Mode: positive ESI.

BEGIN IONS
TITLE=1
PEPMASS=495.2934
95.0856 6 C7H11+
97.0650 6 C6H9O+
101.0599 5 C5H9O2+
109.1014 5 C8H13+
123.0415 14 C5H8NaO2+
152.0342 6
166.0505 13
227.2009 8 C14H27O2+
269.0985 6
323.1463 8 C15H24NaO6+
395.2410 53 C20H36NaO6+
435.2748 8 C25H39O6+
467.3560 11
495.2914 100 precursor
END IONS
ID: Best ion formula, uncertain: C25H44NaO8+. (p = 0.54). Retention 11.1 min.

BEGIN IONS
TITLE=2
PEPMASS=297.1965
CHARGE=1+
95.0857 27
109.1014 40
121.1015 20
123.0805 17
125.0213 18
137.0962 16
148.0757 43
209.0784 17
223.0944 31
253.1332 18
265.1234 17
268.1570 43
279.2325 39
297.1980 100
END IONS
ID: Low-mass fragments fit 137.0962 C9H13O+, 123.0805 C8H11O+, 121.1015 C9H13+, 109.1014 C8H13+, 95.0857 C7H11+. Formula candidates: C19H25N2O+ (65% of fragment height). Retention 10.5 min.

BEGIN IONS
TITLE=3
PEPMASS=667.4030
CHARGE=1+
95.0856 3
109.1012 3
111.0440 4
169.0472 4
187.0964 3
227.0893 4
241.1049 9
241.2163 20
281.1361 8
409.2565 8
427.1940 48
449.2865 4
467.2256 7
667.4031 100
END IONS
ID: Low-mass fragments fit 111.0440 C6H7O2+, 109.1012 C8H13+, 95.0856 C7H11+. Formula candidates: C34H60NaO11+ (97% of fragment height). Retention 11.2 min.

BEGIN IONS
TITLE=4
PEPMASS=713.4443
89.0598 17 C4H9O2+
118.8397 4
123.0415 9 C5H8NaO2+
145.0609 4
145.1225 7 C8H17O2+
270.8975 5
357.1487 9
713.4460 100 precursor
END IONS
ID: [M+Na]+ of C36H66O12; best candidate, uncertain: Octoxynol-11, CC(C)(C)CC(C)(C)c1ccc(OCCOCCOCCOCCOCCOCCOCCOCCOCCOCCOCCO)cc1. This ion alone may not settle the call. (p = 0.53). Retention 10.4 min.

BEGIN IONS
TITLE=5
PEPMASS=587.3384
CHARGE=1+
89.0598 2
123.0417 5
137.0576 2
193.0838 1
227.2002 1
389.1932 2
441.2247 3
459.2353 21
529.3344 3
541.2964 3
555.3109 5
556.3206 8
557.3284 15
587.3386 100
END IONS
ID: Neutral losses: CH2O to 557.3284, C2H6O to 541.2964. Low-mass fragments fit 89.0598 C4H9O2+. Retention 10.1 min.

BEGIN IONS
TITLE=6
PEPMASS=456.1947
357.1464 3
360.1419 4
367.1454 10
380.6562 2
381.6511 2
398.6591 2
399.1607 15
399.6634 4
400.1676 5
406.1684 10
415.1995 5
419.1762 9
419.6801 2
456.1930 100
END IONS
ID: Not annotated. Retention 10.2 min.

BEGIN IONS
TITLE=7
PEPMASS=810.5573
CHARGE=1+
85.1013 11 C6H13+
87.0443 25 C4H7O2+
89.0598 100 C4H9O2+
111.0443 10 C6H7O2+
121.0647 15 C8H9O+
129.0543 7 C6H9O3+
131.0703 9 C6H11O3+
133.0860 60 C6H13O3+
147.0806 11 C10H11O+
149.0963 10 C10H13O+
177.1123 12 C8H17O4+
187.0967 12 C9H15O4+
247.2061 16 C17H27O+
291.2332 15
END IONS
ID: [M+NH4]+ of C41H76O14; a weak lead is CCCCCCCCCc1ccc(OCCOCCOCCOCCOCCOCCOCCOCCOCCOCCOCCOCCOCCO)cc1 or something close to it. (p = 0.52). Retention 10.6 min.
Ranked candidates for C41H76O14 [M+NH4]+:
CCCCCCCCCc1ccc(OCCOCCOCCOCCOCCOCCOCCOCCOCCOCCOCCOCCOCCO)cc1 0.23
CCCCCCC(C)(C)c1ccc(OCCOCCOCCOCCOCCOCCOCCOCCOCCOCCOCCOCCOCCO)cc1 0.05
CCC(C)CCC(CC)c1ccc(OCCOCCOCCOCCOCCOCCOCCOCCOCCOCCOCCOCCOCCO)cc1 0.05
CCCCCC(C)(CC)c1ccc(OCCOCCOCCOCCOCCOCCOCCOCCOCCOCCOCCOCCOCCO)cc1 0.03
not listed 0.64

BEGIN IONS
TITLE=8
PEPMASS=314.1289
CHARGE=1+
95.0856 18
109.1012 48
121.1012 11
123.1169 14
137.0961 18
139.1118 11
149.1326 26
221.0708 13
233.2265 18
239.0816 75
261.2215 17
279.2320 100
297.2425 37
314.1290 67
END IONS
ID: Low-mass fragments fit 149.1326 C11H17+, 123.1169 C9H15+, 121.1012 C9H13+, 109.1012 C8H13+, 95.0856 C7H11+. Retention 10.3 min.

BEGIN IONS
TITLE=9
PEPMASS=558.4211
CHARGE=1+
83.0857 7 C6H11+
87.0442 12 C4H7O2+
89.0598 100 C4H9O2+
99.0440 8 C5H7O2+
101.0599 9 C5H9O2+
101.0960 16 C6H13O+
103.0755 16 C5H11O2+
117.0910 7 C6H13O2+
123.0416 11
123.0803 15 C8H11O+
133.0861 36 C6H13O3+
145.1223 23 C8H17O2+
147.1014 10 C7H15O3+
258.2782 12
END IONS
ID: Best ion formula, uncertain: C27H60NO10+. (p = 0.54). Retention 10.0 min.

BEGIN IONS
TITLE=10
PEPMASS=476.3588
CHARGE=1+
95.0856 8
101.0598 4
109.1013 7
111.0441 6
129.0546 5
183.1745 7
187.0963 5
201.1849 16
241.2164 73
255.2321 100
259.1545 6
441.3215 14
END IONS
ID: Neutral losses: H2O + NH3 to 441.3215. Formula candidates: C25H50NO7+ (100% of fragment height). Under C25H50NO7+: main product ions: 441.3215 C25H45O6+, 259.1545 C13H23O5+, 255.2321 C16H31O2+, 241.2164 C15H29O2+, 201.1849 C12H25O2+, 187.0963 C9H15O4+, 183.1745 C12H23O+, 129.0546 C6H9O3+, 111.0441 C6H7O2+, 109.1013 C8H13+, 101.0598 C5H9O2+, 95.0856 C7H11+. Retention 11.1 min.

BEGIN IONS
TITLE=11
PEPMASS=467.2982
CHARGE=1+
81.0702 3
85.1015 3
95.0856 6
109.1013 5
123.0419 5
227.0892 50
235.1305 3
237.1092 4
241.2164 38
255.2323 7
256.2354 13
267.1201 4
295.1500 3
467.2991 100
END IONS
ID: Low-mass fragments fit 109.1013 C8H13+, 95.0856 C7H11+, 85.1015 C6H13+, 81.0702 C6H9+. Formula candidates: C24H44NaO7+ (85% of fragment height). Retention 11.1 min.

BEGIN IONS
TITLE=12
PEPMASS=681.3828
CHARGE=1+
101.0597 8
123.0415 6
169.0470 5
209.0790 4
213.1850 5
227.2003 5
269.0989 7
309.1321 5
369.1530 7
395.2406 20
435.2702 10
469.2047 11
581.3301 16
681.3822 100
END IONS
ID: Low-mass fragments fit 101.0597 C5H9O2+. Retention 11.2 min.

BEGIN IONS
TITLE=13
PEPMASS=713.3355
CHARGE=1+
101.0597 11 C5H9O2+
111.0441 10 C6H7O2+
129.0546 6 C6H9O3+
187.0964 6 C9H15O4+
227.0889 6 C9H16NaO5+
369.1519 12 C16H26NaO8+
409.1825 7 C19H30NaO8+
413.1790 7 C18H30NaO9+
427.1942 15 C19H32NaO9+
467.2263 9 C22H36NaO9+
469.2036 11 C21H34NaO10+
509.2366 7 C24H38NaO10+
613.2823 10 C28H46NaO13+
713.3338 100 precursor
END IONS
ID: C33H54NaO15+; most likely C33H54O15 as [M+Na]+. No structure assigned. This ion alone may not settle the call. (p = 0.89). Retention 10.0 min.

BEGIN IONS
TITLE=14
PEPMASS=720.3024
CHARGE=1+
149.0235 100 C8H5O3+
167.0337 4 C8H7O4+
199.0754 15 C13H11O2+
217.0861 21 C13H13O3+
235.0969 42 C13H15O4+
253.1078 7 C13H17O5+
303.1596 5 C18H23O4+
371.1627 16
372.1668 13
383.1142 13
401.1238 10 C21H21O8+
469.1871 7 C26H29O8+
617.2007 12 C34H33O11+
703.2762 75 C39H43O12+
END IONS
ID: Best ion formula, uncertain: C39H46NO12+. (p = 0.69). Retention 11.2 min.

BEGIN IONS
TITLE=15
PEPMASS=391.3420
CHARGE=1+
85.1014 19 C6H13+
89.0598 100
107.0706 8 C4H11O3+
133.0860 41
149.0238 5
151.0965 6 C6H15O4+
177.1122 7
195.1230 20 C8H19O5+
391.3454 6 precursor
END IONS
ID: [M+H]+ of C22H46O5; probably 2-[2-[2-(2-tetradecoxyethoxy)ethoxy]ethoxy]ethanol, CCCCCCCCCCCCCCOCCOCCOCCOCCO or a near isomer. Likely class: Organooxygen compounds. (p = 0.71). Retention 11.4 min.
Ranked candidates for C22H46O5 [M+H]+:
2-[2-[2-(2-tetradecoxyethoxy)ethoxy]ethoxy]ethanol, CCCCCCCCCCCCCCOCCOCCOCCOCCO 0.71
not listed 0.29

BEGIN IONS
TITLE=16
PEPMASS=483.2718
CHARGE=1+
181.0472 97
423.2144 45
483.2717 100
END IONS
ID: Formula candidates: C27H40NaO6+ (91% of fragment height). Retention 10.7 min.

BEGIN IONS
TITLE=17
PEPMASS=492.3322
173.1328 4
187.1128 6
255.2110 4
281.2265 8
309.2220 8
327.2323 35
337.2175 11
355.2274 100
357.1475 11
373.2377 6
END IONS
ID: Best ion formula, uncertain: C28H46NO6+. This ion alone may not settle the call. Retention 10.6 min.

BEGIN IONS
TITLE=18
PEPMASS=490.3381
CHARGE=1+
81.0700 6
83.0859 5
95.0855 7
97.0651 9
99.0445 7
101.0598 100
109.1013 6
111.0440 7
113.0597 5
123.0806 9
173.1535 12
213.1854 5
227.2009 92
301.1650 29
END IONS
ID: Formula candidates: C25H48NO8+ (100% of fragment height). Under C25H48NO8+: fragments: 301.1650 C15H25O6+, 227.2009 C14H27O2+, 213.1854 C13H25O2+, 173.1535 C10H21O2+, 123.0806 C8H11O+, 113.0597 C6H9O2+, 111.0440 C6H7O2+, 109.1013 C8H13+, 101.0598 C5H9O2+, 99.0445 C5H7O2+, 97.0651 C6H9O+, 95.0855 C7H11+, 83.0859 C6H11+, 81.0700 C6H9+. Retention 11.1 min.

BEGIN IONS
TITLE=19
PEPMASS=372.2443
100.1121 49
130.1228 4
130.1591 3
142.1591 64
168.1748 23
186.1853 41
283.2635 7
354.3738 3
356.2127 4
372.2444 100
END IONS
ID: Low-mass fragments fit 168.1748 C11H22N+, 142.1591 C9H20N+, 130.1228 C7H16NO+, 100.1121 C6H14N+. Retention 10.5 min.

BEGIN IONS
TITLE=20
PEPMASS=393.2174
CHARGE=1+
125.0597 7 C7H9O2+
176.1071 12 C11H14NO+
243.2103 2
244.0969 18 C14H14NO3+
306.1359 2 C19H18N2O2+•
321.1607 3 C20H21N2O2+
333.1603 5 C21H21N2O2+
333.1998 3
333.2408 2
349.1550 5 C21H21N2O3+
361.1914 4 C23H25N2O2+
363.2075 2 C23H27N2O2+
364.1786 8 C22H24N2O3+•
393.2174 100 precursor
END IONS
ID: C24H29N2O3+; most likely C24H28N2O3 as [M+H]+. No structure assigned. (p = 0.81). Retention 10.3 min.
Ranked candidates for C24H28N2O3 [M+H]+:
7-(diethylamino)-3-[4-(diethylamino)benzoyl]chromen-2-one, CCN(CC)c1ccc(C(=O)c2cc3ccc(N(CC)CC)cc3oc2=O)cc1 0.19
CCc1cccc(CC)c1NC(=O)c1cc(C(=O)OC)c2c(CC)ccc(C)n12 0.04
not listed 0.77

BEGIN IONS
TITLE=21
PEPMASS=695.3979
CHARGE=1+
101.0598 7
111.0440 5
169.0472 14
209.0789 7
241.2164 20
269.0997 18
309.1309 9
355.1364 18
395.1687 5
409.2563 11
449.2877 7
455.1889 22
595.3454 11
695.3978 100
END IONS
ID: Low-mass fragments fit 111.0440 C6H7O2+, 101.0598 C5H9O2+. Formula candidates: C35H60NaO12+ (96% of fragment height). Retention 11.3 min.

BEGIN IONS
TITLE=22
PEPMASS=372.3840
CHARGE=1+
100.1121 12 C6H14N+
130.1228 1 C7H16NO+
130.1590 1 C8H20N+
142.1591 16 C9H20N+
168.1748 5 C11H22N+
186.1853 10 C11H24NO+
283.2634 16
354.3738 1 C23H48NO+
356.2123 2
372.3840 100 precursor
END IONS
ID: C23H50NO2+; most likely C23H49NO2 as [M+H]+. No structure assigned. (p = 0.97). Retention 10.5 min.

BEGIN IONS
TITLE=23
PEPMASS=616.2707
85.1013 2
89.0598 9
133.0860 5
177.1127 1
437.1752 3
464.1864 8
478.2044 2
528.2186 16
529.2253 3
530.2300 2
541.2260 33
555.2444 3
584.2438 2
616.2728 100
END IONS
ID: Low-mass fragments fit 133.0860 C6H13O3+, 89.0598 C4H9O2+, 85.1013 C6H13+. Commonly read as 133.0860 (polyethylene glycol unit), 89.0598 (polyethylene glycol unit), though other structures fit. Retention 10.3 min.

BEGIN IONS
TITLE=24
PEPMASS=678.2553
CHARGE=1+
149.0235 100 C8H5O3+
193.0497 52 C10H9O4+
199.0755 22 C13H11O2+
217.0863 21 C13H13O3+
235.0968 13 C13H15O4+
261.1126 7 C15H17O4+
341.0662 8 C18H13O7+
359.0767 16 C18H15O8+
401.1231 10 C21H21O8+
427.1393 8 C23H23O8+
575.1553 11 C31H27O11+
661.2284 55 C36H37O12+
END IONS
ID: C36H40NO12+; most likely C36H36O12 as [M+NH4]+. No structure assigned. (p = 0.70). Retention 11.0 min.
Ranked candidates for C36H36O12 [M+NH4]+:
CC1(C)COC(=O)c2ccc(cc2)C(=O)OCCOC(=O)c2ccc(cc2)C(=O)OCC(C)(C)COC(=O)c2ccc(cc2)C(=O)OC1 (in silico) 0.06
CC1(C)COC(=O)c2cccc(c2)C(=O)OCCOC(=O)c2cccc(c2)C(=O)OCC(C)(C)COC(=O)c2cccc(c2)C(=O)OC1 (in silico) 0.05
not listed 0.89

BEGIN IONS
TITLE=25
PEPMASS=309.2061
85.0285 97 C4H5O2+
87.0442 12 C4H7O2+
115.0390 85 C5H7O3+
133.0648 17 C9H9O+
161.0961 11 C11H13O+
165.0550 10 C9H9O3+
175.1119 31 C12H15O+
193.1225 18 C12H17O2+
203.1063 12
221.1173 100 C13H17O3+
251.1255 11
253.1437 23 C14H21O4+
291.1378 14
309.2048 14 precursor
END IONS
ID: C18H29O4+; most likely C18H28O4 as [M+H]+. No structure assigned. (p = 0.85). Retention 10.3 min.

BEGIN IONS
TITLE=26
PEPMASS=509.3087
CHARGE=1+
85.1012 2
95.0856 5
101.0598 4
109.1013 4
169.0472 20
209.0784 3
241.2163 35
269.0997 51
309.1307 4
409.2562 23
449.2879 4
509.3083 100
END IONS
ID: Low-mass fragments fit 109.1013 C8H13+, 101.0598 C5H9O2+, 95.0856 C7H11+. Formula candidates: C26H46NaO8+ (98% of fragment height). Retention 11.3 min.

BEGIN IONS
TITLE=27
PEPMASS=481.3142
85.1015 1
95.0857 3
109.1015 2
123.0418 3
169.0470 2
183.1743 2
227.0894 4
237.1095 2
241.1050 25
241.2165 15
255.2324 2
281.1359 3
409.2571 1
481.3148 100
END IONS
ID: Low-mass fragments fit 109.1015 C8H13+, 95.0857 C7H11+. Formula candidates: C25H46NaO7+ (97% of fragment height). Retention 11.1 min.

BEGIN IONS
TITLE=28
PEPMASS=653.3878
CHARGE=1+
95.0854 4 C7H11+
111.0439 5 C6H7O2+
123.0418 3 C5H8NaO2+
169.0471 6 C6H10NaO4+
187.0971 4 C9H15O4+
209.0787 4 C9H14NaO4+
227.0893 19 C9H16NaO5+
241.2165 22 C15H29O2+
267.1209 9 C12H20NaO5+
409.2567 11 C21H38NaO6+
413.1786 44 C18H30NaO9+
449.2870 6 C24H42NaO6+
453.2094 5 C21H34NaO9+
653.3878 100 precursor
END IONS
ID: C33H58NaO11+; most likely C33H58O11 as [M+Na]+. No structure assigned. (p = 0.87). Retention 11.2 min.

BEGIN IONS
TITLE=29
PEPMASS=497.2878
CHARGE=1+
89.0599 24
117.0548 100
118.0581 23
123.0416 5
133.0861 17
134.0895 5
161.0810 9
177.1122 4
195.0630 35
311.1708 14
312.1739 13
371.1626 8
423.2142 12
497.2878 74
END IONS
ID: Low-mass fragments fit 161.0810 C7H13O4+, 133.0861 C6H13O3+, 117.0548 C5H9O3+, 89.0599 C4H9O2+. Commonly read as 133.0861 (polyethylene glycol unit), 89.0599 (polyethylene glycol unit), though other structures fit. Retention 10.9 min.

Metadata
Source given for the study: environmental samples
MS platform: Q Exactive
Preparation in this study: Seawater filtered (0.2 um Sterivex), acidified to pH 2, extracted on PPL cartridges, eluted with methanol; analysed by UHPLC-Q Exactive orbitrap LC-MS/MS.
Setting: dark incubation experiment
Extract: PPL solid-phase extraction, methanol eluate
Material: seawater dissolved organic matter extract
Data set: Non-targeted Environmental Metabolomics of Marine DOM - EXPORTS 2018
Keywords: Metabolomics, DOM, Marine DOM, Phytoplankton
